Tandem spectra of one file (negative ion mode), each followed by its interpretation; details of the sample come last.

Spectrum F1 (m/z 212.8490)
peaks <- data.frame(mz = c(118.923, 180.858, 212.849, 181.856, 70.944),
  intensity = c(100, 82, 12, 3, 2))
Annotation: Likely inorganic or metal-containing ion. The spectrum may be mixed. Eluted at 31.3 min. Collision energy 21.5.

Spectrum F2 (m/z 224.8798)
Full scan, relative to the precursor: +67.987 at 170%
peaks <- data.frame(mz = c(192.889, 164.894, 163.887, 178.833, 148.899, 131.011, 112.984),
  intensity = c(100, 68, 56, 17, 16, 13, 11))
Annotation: Likely inorganic or metal-containing ion. Eluted at 31.3 min. Collision energy 21.5.

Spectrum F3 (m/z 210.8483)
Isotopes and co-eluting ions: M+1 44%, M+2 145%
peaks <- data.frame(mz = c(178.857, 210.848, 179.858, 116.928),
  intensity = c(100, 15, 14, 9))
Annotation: Likely inorganic or metal-containing ion. Eluted at 31.3 min. Collision energy 21.5.

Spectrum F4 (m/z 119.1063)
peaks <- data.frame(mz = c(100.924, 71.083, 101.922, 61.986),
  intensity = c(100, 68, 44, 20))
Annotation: Likely inorganic or metal-containing ion. A better scan would help confirm this. The spectrum may be mixed. Eluted at 31.3 min. Collision energy 21.5.

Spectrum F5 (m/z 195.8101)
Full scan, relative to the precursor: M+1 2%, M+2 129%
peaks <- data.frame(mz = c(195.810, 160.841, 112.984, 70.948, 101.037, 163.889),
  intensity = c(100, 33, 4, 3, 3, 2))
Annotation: Likely inorganic or metal-containing ion. Eluted at 31.3 min. Collision energy 21.5.

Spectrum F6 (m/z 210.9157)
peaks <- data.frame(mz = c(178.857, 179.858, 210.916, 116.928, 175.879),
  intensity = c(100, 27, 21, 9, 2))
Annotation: Likely inorganic or metal-containing ion. The spectrum may be mixed. Eluted at 31.3 min. Collision energy 21.5.

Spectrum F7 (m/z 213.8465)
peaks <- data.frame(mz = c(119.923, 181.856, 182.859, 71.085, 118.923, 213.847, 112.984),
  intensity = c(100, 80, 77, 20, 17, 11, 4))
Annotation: Likely inorganic or metal-containing ion. The spectrum may be mixed. Eluted at 31.3 min. Collision energy 21.5.

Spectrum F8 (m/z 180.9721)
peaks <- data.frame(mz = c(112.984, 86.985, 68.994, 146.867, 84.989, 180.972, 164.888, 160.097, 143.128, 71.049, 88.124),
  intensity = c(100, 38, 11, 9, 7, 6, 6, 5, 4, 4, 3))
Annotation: Likely inorganic or metal-containing ion. The spectrum may be mixed. Eluted at 31.3 min. Collision energy 21.5.

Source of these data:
Source: Solanum lycopersicum
Mass spectrometer: Thermo Q Exactive Plus Orbitrap
Material: roots
Method: C30 reversed phase, negative mode
Strain: Moneymaker
Treatment: control (no waterlogging)
Extract: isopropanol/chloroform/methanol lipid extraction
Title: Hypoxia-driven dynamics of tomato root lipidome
